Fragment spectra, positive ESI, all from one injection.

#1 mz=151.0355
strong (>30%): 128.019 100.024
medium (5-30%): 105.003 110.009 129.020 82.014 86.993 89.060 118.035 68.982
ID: Probably not a sample metabolite as such: magnesium adduct ion, MgC5H7N2O2+. Estimated probability 0.79. RT = 162 s

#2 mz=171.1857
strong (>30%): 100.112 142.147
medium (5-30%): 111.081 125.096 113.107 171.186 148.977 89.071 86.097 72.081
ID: Ion C10H23N2+, likely [M+H]+ of C10H22N2; structure open. Estimated probability 0.85. RT = 159 s.
Assigned peaks: 72.081 C4H10N+ (loss of C6H13N); 86.097 C5H12N+ (loss of C5H11N); 100.112 C6H14N+ (loss of C4H9N); 113.107 C6H13N2+ (loss of C4H10); 171.186 C10H23N2+ precursor

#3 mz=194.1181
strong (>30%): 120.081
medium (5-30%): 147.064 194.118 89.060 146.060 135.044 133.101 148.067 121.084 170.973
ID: Ion C11H16NO2+, likely [M+H]+ of C11H15NO2; structure open. Estimated probability 0.81. RT = 144 s.
Assigned peaks: 120.081 C8H10N+ (loss of C3H6O2); 133.101 C10H13+ (loss of CH3NO2); 135.044 C8H7O2+ (loss of C3H9N); 146.060 C9H8NO+ (loss of C2H8O); 194.118 C11H16NO2+ precursor
Candidates for C11H15NO2 [M+H]+, with the chance of each: Ethyl L-phenylalanate, CCOC(=O)C(N)Cc1ccccc1, p=22%; not listed, p=78%

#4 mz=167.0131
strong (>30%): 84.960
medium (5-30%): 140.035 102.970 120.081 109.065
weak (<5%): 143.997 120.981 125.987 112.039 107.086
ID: Probably not a sample metabolite as such: calcium adduct ion, CaC5H7N2O2+. Estimated probability 0.86. RT = 151 s

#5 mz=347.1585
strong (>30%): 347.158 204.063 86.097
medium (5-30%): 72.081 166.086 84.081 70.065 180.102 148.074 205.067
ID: Tentative composition C16H24N2NaO5+. This ion alone may not settle the call. Estimated probability 0.61. RT = 162 s.
Assigned peaks: 70.065 C4H8N+; 72.081 C4H10N+; 84.081 C5H10N+; 86.097 C5H12N+; 148.074 C7H11NNaO+; 166.086 C9H12NO2+; 180.102 C10H14NO2+; 204.063 C9H11NNaO3+; 347.158 C16H24N2NaO5+ precursor

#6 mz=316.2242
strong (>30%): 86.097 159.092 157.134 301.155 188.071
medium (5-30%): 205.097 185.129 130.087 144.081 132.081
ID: Tentative composition C15H30N3O4+. Estimated probability 0.71. RT = 160 s.
Assigned peaks: 86.097 C5H12N+; 130.087 C6H12NO2+; 132.081 C9H10N+; 144.081 C10H10N+; 157.134 C8H17N2O+; 159.092 C10H11N2+; 185.129 C9H17N2O2+

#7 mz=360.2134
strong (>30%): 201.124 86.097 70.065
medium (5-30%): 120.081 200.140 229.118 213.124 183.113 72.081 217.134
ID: [M+H]+ of C16H29N3O6; a weak lead is Leu-Asp-Ile, CCC(C)C(NC(=O)C(CC(=O)O)NC(=O)C(N)CC(C)C)C(=O)O or something close to it. Estimated probability 0.51. RT = 157 s.
Assigned peaks: 70.065 C4H8N+; 72.081 C4H10N+; 86.097 C5H12N+; 120.081 C8H10N+; 183.113 C9H15N2O2+; 200.140 C9H18N3O2+; 201.124 C9H17N2O3+; 213.124 C10H17N2O3+; 217.134 C13H17N2O+; 229.118 C10H17N2O4+

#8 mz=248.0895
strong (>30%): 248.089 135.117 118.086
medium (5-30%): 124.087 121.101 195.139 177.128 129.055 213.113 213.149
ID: [M+Na]+ of C11H15NO4; best candidate, uncertain: Etilevodopa, CCOC(=O)C(N)Cc1ccc(O)c(O)c1. Estimated probability 0.56. RT = 155 s.
Assigned peaks: 118.086 C5H12NO2+; 121.101 C9H13+; 129.055 C6H9O3+; 135.117 C10H15+; 248.089 C11H15NNaO4+ precursor
Candidates for C11H15NO4 [M+Na]+, with the chance of each: Etilevodopa, CCOC(=O)C(N)Cc1ccc(O)c(O)c1, p=56%; not listed, p=44%
